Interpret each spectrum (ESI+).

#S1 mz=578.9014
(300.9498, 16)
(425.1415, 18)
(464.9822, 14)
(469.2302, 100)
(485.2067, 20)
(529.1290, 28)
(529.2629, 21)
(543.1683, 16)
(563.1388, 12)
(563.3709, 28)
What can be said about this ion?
Reads as inorganic or metal-containing ion. This scan alone may not settle the call. RT = 29 s

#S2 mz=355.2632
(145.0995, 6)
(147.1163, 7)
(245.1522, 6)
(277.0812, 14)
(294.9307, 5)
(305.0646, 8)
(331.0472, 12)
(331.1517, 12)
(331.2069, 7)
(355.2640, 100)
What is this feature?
Best ion formula, uncertain: C24H35O2+. RT = 30 s

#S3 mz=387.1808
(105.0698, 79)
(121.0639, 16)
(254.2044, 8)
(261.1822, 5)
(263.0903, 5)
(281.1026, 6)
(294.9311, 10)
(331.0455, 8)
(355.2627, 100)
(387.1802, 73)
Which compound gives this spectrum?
Ion C22H27O6+, likely [M+H]+ of C22H26O6; structure open. RT = 30 s

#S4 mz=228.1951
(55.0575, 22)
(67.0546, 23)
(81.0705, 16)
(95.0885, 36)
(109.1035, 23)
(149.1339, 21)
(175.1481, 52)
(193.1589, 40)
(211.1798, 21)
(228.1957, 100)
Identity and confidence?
The ion is C13H26NO2+. This scan alone may not settle the call. RT = 32 s.
Peaks: m/z 228.1957 C13H26NO2+ precursor; m/z 193.1589 C13H21O+; m/z 175.1481 C13H19+; m/z 81.0705 C6H9+; m/z 67.0546 C5H7+

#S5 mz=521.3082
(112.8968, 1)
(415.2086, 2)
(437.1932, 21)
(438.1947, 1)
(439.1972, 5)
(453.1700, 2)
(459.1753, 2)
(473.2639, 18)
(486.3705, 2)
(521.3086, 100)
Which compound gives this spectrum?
Best ion formula, uncertain: C24H50KO9+. Another ion of the same compound would help confirm this. RT = 34 s

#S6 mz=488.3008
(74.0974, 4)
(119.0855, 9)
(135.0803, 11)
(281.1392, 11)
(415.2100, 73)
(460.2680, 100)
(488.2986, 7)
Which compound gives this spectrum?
Neutral losses: C2H4 to 460.2680. Tentative formulas, best first: C28H42NO6+, score 0.67. If C28H42NO6+: main product ions: 460.2680 C26H38NO6+, 415.2100 C24H31O6+, 281.1392 C15H21O5+, 135.0803 C9H11O+, 119.0855 C9H11+. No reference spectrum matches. RT = 35 s

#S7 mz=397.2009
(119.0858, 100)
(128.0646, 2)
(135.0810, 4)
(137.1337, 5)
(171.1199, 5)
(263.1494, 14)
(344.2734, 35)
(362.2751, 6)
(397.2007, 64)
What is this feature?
The ion is C24H29O5+. This scan alone may not settle the call. RT = 37 s.
Peaks: m/z 397.2007 C24H29O5+ precursor; m/z 137.1337 C10H17+; m/z 135.0810 C9H11O+; m/z 119.0858 C9H11+
Ranked candidates for C24H30O6 [M+H-H2O]+: Dimethyldibenzylidene sorbitol, Cc1ccc(C2OC3COC(c4ccc(C)c(C)c4)OC3C(C(O)CO)O2)cc1C (0.17); Cc1ccc(C)c(C2OC3COC(c4cc(C)ccc4C)OC3C(C(O)CO)O2)c1 (0.06); not listed (0.77)

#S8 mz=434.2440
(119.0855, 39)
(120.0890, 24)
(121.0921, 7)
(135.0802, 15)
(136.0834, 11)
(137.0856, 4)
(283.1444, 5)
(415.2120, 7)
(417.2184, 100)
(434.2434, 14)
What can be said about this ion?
Best ion formula, uncertain: C26H32N3O3+. This scan alone may not settle the call. RT = 38 s.
Peaks: m/z 434.2434 C26H32N3O3+ precursor; m/z 417.2184 C26H29N2O3+; m/z 283.1444 C17H19N2O2+; m/z 135.0802 C9H11O+; m/z 119.0855 C9H11+

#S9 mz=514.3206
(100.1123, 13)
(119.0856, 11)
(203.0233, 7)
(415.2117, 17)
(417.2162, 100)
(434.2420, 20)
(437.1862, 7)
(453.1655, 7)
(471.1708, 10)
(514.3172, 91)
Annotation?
Small ions: 119.0856 C9H11+, 100.1123 C6H14N+. No confident formula. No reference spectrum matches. RT = 38 s

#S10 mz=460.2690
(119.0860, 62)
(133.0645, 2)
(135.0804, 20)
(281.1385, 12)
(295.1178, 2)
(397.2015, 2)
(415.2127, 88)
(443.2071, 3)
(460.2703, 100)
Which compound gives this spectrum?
Best ion formula, uncertain: C26H38NO6+. RT = 45 s.
Peaks: m/z 460.2703 C26H38NO6+ precursor; m/z 415.2127 C24H31O6+; m/z 281.1385 C15H21O5+; m/z 135.0804 C9H11O+; m/z 119.0860 C9H11+

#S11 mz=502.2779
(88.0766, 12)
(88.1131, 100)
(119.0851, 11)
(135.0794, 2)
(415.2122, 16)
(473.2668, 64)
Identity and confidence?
Small ions: 119.0851 C9H11+, 88.1131 C5H14N+, 88.0766 C4H10NO+. No confident formula. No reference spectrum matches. RT = 47 s

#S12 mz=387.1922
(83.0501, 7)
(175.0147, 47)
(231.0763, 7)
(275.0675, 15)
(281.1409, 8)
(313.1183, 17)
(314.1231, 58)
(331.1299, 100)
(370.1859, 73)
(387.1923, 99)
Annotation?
Neutral losses: C4H8 to 331.1299. Small ions: 83.0501 C5H7O+. No confident formula. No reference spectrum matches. RT = 48 s

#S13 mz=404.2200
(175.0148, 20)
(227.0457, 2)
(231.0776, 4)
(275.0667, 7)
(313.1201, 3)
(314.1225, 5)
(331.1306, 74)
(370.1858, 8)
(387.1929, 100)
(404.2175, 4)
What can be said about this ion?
Reads as metal adduct ion. RT = 48 s

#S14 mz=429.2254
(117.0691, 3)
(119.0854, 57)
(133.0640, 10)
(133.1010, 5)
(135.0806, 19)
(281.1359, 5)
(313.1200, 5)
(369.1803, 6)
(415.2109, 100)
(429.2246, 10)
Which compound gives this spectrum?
Best ion formula, uncertain: C25H33O6+. RT = 49 s.
Peaks: m/z 429.2246 C25H33O6+ precursor; m/z 415.2109 C24H31O6+; m/z 135.0806 C9H11O+; m/z 133.1010 C10H13+; m/z 133.0640 C9H9O+; m/z 119.0854 C9H11+
Ranked candidates for C25H32O6 [M+H]+: Cc1ccc(C2OC3COC(c4ccc(C(C)C)cc4)OC3C(C(O)CO)O2)cc1C (0.09); Cc1ccc(C2OCC3OC(c4ccc(C(C)C)cc4)OC(C(O)CO)C3O2)cc1C (0.05); not listed (0.86)

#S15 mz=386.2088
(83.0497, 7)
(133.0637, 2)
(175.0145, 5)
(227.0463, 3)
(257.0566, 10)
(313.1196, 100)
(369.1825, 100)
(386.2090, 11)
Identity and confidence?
Best ion formula, uncertain: C19H33NO5P+. RT = 51 s.
Peaks: m/z 386.2090 C19H33NO5P+ precursor; m/z 369.1825 C19H30O5P+; m/z 313.1196 C15H22O5P+; m/z 257.0566 C11H14O5P+; m/z 175.0145 C6H8O4P+; m/z 83.0497 C5H7O+

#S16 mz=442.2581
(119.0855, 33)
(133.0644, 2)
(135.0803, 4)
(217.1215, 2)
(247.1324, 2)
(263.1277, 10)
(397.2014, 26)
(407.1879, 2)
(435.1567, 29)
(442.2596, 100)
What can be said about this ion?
Best ion formula, uncertain: C26H36NO5+. RT = 56 s.
Peaks: m/z 442.2596 C26H36NO5+ precursor; m/z 397.2014 C24H29O5+; m/z 263.1277 C15H19O4+; m/z 247.1324 C15H19O3+; m/z 217.1215 C14H17O2+; m/z 135.0803 C9H11O+; m/z 133.0644 C9H9O+; m/z 119.0855 C9H11+

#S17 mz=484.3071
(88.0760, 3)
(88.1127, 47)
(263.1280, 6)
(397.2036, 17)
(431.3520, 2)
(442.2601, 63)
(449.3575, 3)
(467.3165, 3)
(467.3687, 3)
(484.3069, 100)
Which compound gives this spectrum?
Neutral losses: C3H6 to 442.2601. Small ions: 88.1127 C5H14N+, 88.0760 C4H10NO+. Tentative formulas, best first: C29H42NO5+, score 0.44; C26H46NO5S+, score 0.09. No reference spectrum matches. RT = 56 s

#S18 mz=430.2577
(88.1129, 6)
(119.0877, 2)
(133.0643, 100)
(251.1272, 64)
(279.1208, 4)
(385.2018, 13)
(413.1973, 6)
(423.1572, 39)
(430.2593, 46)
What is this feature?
Neutral losses: C2H7N to 385.2018. Small ions: 88.1129 C5H14N+. No confident formula. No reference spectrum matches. RT = 58 s

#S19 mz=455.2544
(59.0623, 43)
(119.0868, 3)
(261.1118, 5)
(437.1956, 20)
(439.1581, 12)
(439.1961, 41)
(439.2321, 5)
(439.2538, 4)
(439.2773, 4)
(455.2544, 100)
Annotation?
Best ion formula, uncertain: C26H35N2O5+. Another ion of the same compound would help confirm this. RT = 59 s

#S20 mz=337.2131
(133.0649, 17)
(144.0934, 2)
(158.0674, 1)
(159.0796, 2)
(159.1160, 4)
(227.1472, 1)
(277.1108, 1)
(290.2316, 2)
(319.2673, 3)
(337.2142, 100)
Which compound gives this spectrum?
Best ion formula, uncertain: C18H29N2O4+. RT = 60 s.
Peaks: m/z 337.2142 C18H29N2O4+ precursor; m/z 159.1160 C12H15+; m/z 159.0796 C11H11O+; m/z 144.0934 C11H12+•; m/z 133.0649 C9H9O+

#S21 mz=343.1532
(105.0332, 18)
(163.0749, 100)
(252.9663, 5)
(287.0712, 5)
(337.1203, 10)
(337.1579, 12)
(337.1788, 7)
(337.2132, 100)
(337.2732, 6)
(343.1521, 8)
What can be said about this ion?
[M+H]+ of C20H22O5; probably Di(propylene glycol) dibenzoate, CC(COCC(C)OC(=O)c1ccccc1)OC(=O)c1ccccc1 or a near isomer. RT = 60 s

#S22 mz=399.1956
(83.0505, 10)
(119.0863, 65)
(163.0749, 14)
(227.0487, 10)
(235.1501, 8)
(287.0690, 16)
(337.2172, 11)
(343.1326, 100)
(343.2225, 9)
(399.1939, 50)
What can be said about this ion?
Neutral losses: C4H8 to 343.1326. Small ions: 119.0863 C9H11+. Tentative formulas, best first: C19H31N2O5S+, score 0.17. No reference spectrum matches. RT = 61 s

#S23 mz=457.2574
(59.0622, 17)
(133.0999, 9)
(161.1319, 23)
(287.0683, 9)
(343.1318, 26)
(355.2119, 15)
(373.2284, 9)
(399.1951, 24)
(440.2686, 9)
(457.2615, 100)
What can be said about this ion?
No confident formula. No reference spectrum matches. RT = 61 s

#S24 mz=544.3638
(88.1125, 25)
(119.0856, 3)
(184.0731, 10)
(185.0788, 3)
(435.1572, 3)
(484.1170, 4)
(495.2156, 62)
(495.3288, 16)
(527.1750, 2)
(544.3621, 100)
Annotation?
Small ions: 119.0856 C9H11+, 88.1125 C5H14N+. No confident formula. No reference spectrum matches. RT = 62 s

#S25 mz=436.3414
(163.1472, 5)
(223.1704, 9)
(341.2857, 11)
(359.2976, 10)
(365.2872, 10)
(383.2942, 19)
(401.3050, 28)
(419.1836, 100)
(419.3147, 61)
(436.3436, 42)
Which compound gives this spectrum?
Best ion formula, uncertain: C26H46NO4+. RT = 63 s.
Peaks: m/z 436.3436 C26H46NO4+ precursor; m/z 419.3147 C26H43O4+; m/z 401.3050 C26H41O3+; m/z 383.2942 C26H39O2+; m/z 341.2857 C24H37O+; m/z 223.1704 C14H23O2+; m/z 163.1472 C12H19+
Ranked candidates for C26H42O4 [M+NH4]+: CCC1C(=O)C2C3CCC(C(C)CCC(=O)O)C3(C)CCC2C2(C)CCC(O)CC12 (0.06); CC(=O)OC1CCC2(C)C(CCC3C2CCC2(C)C(C(C)CCC(=O)O)CCC32)C1 (0.05); not listed (0.89)

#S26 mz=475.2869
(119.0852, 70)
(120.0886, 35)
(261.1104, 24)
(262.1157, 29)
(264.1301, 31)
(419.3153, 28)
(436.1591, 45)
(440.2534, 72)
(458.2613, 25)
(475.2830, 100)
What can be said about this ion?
Neutral losses: NH3 to 458.2613. Small ions: 119.0852 C9H11+. No confident formula. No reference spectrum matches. RT = 64 s

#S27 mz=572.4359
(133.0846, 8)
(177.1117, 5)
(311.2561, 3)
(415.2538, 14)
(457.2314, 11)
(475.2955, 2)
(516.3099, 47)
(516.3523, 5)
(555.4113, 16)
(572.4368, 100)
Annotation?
Best ion formula, uncertain: C28H62NO10+. This scan alone may not settle the call. RT = 65 s

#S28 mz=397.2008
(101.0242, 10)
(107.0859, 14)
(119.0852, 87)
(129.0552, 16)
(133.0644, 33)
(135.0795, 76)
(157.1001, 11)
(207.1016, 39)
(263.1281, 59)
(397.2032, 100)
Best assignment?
Best ion formula, uncertain: C24H29O5+. RT = 65 s.
Peaks: m/z 397.2032 C24H29O5+ precursor; m/z 263.1281 C15H19O4+; m/z 207.1016 C12H15O3+; m/z 135.0795 C9H11O+; m/z 133.0644 C9H9O+; m/z 129.0552 C6H9O3+; m/z 119.0852 C9H11+; m/z 107.0859 C8H11+; m/z 101.0242 C4H5O3+
Ranked candidates for C24H30O6 [M+H-H2O]+: Dimethyldibenzylidene sorbitol, Cc1ccc(C2OC3COC(c4ccc(C)c(C)c4)OC3C(C(O)CO)O2)cc1C (0.10); Cc1cc(C)cc(C2OC3COC(c4cc(C)cc(C)c4)OC3C(C(O)CO)O2)c1 (0.03); not listed (0.87)

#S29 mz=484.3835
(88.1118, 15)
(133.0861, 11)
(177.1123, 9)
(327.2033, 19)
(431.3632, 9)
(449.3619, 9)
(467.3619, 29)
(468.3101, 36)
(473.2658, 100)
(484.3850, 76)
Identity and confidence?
Best ion formula, uncertain: C24H54NO8+. This scan alone may not settle the call. RT = 66 s

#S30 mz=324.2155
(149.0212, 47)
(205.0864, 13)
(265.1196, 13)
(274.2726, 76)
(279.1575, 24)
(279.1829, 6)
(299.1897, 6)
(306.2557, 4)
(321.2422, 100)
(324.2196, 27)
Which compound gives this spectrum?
The ion is C18H30NO4+. This scan alone may not settle the call. Some main peaks are unassigned, so the spectrum may be mixed. RT = 68 s

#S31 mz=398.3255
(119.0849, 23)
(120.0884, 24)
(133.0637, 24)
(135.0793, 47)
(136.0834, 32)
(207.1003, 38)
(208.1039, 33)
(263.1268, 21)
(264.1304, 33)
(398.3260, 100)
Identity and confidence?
Best ion formula, uncertain: C23H44NO4+. RT = 69 s

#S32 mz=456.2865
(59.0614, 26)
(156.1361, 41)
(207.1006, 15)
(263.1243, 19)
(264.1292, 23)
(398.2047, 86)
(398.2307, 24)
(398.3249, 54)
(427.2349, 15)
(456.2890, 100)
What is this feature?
Small ions: 59.0614 C2H7N2+. No confident formula. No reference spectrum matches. RT = 69 s

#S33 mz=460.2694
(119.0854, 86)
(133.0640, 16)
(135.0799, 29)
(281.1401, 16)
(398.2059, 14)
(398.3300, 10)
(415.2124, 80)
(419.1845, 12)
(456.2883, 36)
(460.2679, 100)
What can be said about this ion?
Best ion formula, uncertain: C26H38NO6+. RT = 69 s.
Peaks: m/z 460.2679 C26H38NO6+ precursor; m/z 415.2124 C24H31O6+; m/z 281.1401 C15H21O5+; m/z 135.0799 C9H11O+; m/z 133.0640 C9H9O+; m/z 119.0854 C9H11+

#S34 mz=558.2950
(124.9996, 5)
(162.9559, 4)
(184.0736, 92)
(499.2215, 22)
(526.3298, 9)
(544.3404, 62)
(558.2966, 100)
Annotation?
Tentatively the lipid LPC 18:2 (C26H50NO7P, [M+K]+). RT = 72 s.
Peaks: m/z 558.2966 C26H50KNO7P+ precursor; m/z 499.2215 C23H41KO7P+; m/z 162.9559 C2H5KO4P+

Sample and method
Source: Mus musculus
Study design: Mouse dams were fed control, Mediterranean or Western high-fat diets, with or without bisphenol A, before and during pregnancy and lactation. Offspring were weaned onto control diet and their plasma was profiled by untargeted LC-MS at 10 months. The study asks whether prenatal diet affects metabolic programming.
This injection: material: plasma; treatment: maternal Western diet plus BPA; time: 10 months
Project: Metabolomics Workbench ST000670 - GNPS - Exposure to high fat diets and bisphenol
